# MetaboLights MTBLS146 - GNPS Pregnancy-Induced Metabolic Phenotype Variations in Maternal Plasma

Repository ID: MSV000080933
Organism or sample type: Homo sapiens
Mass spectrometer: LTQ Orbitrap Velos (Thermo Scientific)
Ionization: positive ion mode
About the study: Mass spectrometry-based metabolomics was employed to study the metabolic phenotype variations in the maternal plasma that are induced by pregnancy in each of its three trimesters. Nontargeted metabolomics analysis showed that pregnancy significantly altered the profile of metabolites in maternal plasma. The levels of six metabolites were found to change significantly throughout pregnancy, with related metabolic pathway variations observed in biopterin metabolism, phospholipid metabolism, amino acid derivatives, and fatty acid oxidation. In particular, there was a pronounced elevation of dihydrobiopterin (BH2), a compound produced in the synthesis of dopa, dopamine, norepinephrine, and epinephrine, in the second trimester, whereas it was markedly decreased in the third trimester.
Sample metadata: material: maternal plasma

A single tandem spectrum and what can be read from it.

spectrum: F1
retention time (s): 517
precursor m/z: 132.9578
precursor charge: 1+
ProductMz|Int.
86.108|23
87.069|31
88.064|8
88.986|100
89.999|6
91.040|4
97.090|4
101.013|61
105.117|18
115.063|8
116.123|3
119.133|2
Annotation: Reads as inorganic or metal-containing ion. A better scan would help confirm this. Estimated probability 0.70.
